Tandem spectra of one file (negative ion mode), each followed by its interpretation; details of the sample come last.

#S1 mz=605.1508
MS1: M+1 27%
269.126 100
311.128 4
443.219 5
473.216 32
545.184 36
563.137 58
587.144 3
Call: Ion formula probably C28H29O15-. A better scan would help confirm this. tR 5430 s. Energy setting: 35.

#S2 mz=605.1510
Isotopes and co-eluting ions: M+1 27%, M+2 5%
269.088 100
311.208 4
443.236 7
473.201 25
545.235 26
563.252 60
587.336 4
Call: Ion formula probably C28H29O15-. A better scan would help confirm this. Some main peaks are unassigned, so the spectrum may be mixed. tR 5457 s. Energy setting: 35.

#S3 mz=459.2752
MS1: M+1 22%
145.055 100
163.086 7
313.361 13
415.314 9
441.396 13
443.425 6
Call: Ion formula probably C27H39O6-. Some main peaks are unassigned, so the spectrum may be mixed. tR 5433 s. Energy setting: 35.

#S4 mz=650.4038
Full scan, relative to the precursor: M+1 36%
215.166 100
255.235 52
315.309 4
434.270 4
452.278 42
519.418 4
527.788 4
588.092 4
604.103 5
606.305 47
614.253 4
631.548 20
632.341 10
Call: Ion formula probably C32H61NO10P-. tR 5460 s. Energy setting: 35.

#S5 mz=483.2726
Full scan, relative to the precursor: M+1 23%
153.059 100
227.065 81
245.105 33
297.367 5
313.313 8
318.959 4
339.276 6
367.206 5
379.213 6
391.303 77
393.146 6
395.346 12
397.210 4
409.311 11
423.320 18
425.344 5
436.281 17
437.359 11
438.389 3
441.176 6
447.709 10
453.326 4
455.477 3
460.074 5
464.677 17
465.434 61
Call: Ion formula probably C22H44O9P-. A better scan would help confirm this. Some main peaks are unassigned, so the spectrum may be mixed. tR 5444 s. Energy setting: 35.

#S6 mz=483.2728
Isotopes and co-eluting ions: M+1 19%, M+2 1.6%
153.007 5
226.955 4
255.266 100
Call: Ion formula probably C22H44O9P-. A better scan would help confirm this. Some main peaks are unassigned, so the spectrum may be mixed. tR 5472 s. Energy setting: 35.

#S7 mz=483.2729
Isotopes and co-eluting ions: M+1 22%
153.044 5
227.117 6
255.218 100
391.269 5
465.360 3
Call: Ion formula probably C22H44O9P-. A better scan would help confirm this. Some main peaks are unassigned, so the spectrum may be mixed. tR 5475 s. Energy setting: 35.

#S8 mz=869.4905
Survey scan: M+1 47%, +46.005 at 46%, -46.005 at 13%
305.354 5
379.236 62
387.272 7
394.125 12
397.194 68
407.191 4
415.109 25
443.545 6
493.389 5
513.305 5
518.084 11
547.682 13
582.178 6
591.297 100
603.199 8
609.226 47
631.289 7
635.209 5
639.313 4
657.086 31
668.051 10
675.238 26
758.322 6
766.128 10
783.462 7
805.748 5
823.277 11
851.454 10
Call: Ion formula probably C45H73O16-. A better scan would help confirm this. tR 5476 s. Energy setting: 35.

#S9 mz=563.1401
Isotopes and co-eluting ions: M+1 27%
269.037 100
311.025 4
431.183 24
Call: Ion formula probably C26H27O14-. A better scan would help confirm this. Some main peaks are unassigned, so the spectrum may be mixed. tR 5473 s. Energy setting: 35.

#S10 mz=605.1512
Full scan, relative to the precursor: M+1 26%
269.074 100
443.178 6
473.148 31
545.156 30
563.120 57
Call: Ion formula probably C28H29O15-. A better scan would help confirm this. Some main peaks are unassigned, so the spectrum may be mixed. tR 5481 s. Energy setting: 35.

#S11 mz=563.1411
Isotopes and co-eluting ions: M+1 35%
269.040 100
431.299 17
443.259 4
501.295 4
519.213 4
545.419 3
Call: C26H27O14-; most likely C26H28O14 as [M-H]-. No structure assigned. A better scan would help confirm this. Estimated probability 0.90. tR 5440 s. Energy setting: 35.
Chance of each structure for C26H28O14 [M-H]-: Apiin, O=c1cc(-c2ccc(O)cc2)oc2cc(OC3OC(CO)C(O)C(O)C3OC3OCC(O)(CO)C3O)cc(O)c12, p=0.29; 7-O-[beta-arabinopyranosyl-(1->6)-glucosyl]apigenin, O=c1cc(-c2ccc(O)cc2)oc2cc(OC3OC(COC4OCC(O)C(O)C4O)C(O)C(O)C3O)cc(O)c12, p=0.04; Ambocin, O=c1c(-c2ccc(O)cc2)coc2cc(OC3OC(COC4OCC(O)(CO)C4O)C(O)C(O)C3O)cc(O)c12, p=0.03; O=c1cc(-c2ccc(O)cc2)oc2cc(OC3OC(CO)C(OC4OCC(O)(CO)C4O)C(O)C3O)cc(O)c12, p=0.03; O=c1cc(-c2ccc(O)cc2)oc2cc(OC3OC(CO)C(O)C(O)C3OC3OCC(O)C(O)C3O)cc(O)c12, p=0.03; none of these, p=0.58

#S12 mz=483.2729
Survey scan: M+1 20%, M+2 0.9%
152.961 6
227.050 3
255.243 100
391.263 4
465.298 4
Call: Ion formula probably C22H44O9P-. A better scan would help confirm this. Some main peaks are unassigned, so the spectrum may be mixed. tR 5450 s. Energy setting: 35.

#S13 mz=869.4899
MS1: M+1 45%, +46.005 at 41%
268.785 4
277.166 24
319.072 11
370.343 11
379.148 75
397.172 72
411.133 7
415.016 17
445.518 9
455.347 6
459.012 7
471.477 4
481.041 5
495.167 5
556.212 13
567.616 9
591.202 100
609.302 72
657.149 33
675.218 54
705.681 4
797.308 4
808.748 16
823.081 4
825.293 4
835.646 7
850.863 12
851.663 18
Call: Ion formula probably C45H73O16-. A better scan would help confirm this. Some main peaks are unassigned, so the spectrum may be mixed. tR 5479 s. Energy setting: 35.

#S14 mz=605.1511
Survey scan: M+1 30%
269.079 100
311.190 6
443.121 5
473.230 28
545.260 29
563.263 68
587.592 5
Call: Ion formula probably C28H29O15-. Some main peaks are unassigned, so the spectrum may be mixed. tR 5451 s. Energy setting: 35.

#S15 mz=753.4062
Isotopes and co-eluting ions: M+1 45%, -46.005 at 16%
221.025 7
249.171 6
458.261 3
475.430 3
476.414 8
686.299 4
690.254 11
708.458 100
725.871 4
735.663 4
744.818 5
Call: Ion formula probably C39H61O14-. Some main peaks are unassigned, so the spectrum may be mixed. tR 5452 s. Energy setting: 35.

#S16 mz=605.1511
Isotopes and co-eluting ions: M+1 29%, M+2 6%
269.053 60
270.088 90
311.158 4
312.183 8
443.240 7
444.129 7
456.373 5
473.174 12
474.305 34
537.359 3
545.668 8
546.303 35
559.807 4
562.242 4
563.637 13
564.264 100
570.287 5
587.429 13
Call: Ion formula probably C28H29O15-. A better scan would help confirm this. Some main peaks are unassigned, so the spectrum may be mixed. tR 5455 s. Energy setting: 35.

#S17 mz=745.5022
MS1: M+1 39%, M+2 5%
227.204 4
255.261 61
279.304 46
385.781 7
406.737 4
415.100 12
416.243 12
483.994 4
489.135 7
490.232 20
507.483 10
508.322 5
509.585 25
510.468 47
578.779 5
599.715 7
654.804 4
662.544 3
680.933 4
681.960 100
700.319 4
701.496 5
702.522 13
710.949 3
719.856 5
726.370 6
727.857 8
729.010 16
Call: Ion formula probably C40H74O10P-. Some main peaks are unassigned, so the spectrum may be mixed. tR 5422 s. Energy setting: 35.

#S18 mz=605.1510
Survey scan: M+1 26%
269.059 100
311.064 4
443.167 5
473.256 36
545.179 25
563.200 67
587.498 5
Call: Ion formula probably C28H29O15-. A better scan would help confirm this. Some main peaks are unassigned, so the spectrum may be mixed. tR 5424 s. Energy setting: 35.

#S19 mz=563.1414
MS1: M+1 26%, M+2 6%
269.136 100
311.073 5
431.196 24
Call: Ion formula probably C26H27O14-. A better scan would help confirm this. Some main peaks are unassigned, so the spectrum may be mixed. tR 5470 s. Energy setting: 35.

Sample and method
Listed for the study as a whole: Petroselinum crispum, blank sample
Acquired on: LTQ-FT (Thermo Fisher Scientific)
Sample metadata: treatment: greenhouse grown; cultivar: Paramount; organism: Petroselinum crispum
Dataset: LC-MS analysis of parsley
